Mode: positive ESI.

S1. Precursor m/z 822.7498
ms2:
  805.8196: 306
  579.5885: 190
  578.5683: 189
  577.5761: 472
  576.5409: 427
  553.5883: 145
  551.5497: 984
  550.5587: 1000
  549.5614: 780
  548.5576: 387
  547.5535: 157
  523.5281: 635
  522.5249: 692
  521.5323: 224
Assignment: Best ion formula, uncertain: C51H98NO6+. The selected precursor is its M+2 isotope peak. Observed at 27.4 min.

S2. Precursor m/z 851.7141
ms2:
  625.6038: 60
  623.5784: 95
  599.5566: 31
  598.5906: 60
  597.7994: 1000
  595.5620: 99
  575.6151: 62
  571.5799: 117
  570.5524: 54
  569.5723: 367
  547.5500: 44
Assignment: Composition C53H96NaO6+; not identified further. This scan alone may not settle the call. Some main peaks are unassigned, so the spectrum may be mixed. Observed at 27.4 min.

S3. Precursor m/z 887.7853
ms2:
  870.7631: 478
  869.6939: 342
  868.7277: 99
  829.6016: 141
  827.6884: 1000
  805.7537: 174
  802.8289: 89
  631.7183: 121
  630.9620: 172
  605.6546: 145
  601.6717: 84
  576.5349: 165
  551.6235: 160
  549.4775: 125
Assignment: Best ion formula, uncertain: C55H103N2O6+. Another ion of the same compound would help confirm this. Observed at 27.4 min.

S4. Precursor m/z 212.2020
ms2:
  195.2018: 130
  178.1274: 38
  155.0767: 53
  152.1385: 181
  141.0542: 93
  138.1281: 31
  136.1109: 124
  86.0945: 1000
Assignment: Best ion formula, uncertain: C13H26NO+. Some main peaks are unassigned, so the spectrum may be mixed. Observed at 27.4 min.

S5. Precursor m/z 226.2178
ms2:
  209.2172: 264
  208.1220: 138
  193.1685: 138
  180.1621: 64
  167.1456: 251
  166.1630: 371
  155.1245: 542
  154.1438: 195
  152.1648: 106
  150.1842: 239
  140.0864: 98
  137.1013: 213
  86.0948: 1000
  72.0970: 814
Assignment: Best ion formula, uncertain: C14H28NO+. This scan alone may not settle the call. Some main peaks are unassigned, so the spectrum may be mixed. Observed at 27.4 min.

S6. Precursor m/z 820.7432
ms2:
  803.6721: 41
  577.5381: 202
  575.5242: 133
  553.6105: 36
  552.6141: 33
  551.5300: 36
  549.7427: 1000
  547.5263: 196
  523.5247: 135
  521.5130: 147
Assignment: Best ion formula, uncertain: C51H98NO6+. Some main peaks are unassigned, so the spectrum may be mixed. Observed at 27.5 min.

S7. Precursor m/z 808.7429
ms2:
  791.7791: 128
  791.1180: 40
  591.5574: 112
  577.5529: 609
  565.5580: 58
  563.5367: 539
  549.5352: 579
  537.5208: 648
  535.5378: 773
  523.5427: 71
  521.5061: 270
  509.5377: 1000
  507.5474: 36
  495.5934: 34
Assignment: Composition C50H98NO6+; not identified further. This scan alone may not settle the call. Observed at 27.5 min.

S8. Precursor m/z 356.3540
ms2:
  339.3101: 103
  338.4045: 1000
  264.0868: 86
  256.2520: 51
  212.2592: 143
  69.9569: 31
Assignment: Composition C22H46NO2+; not identified further. Some main peaks are unassigned, so the spectrum may be mixed. Observed at 27.5 min.

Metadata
Sample origin: Homo sapiens
Instrument: LTQ Orbitrap Velos
Strain: HEK293T
Material: cells
Time: 48 h
Title: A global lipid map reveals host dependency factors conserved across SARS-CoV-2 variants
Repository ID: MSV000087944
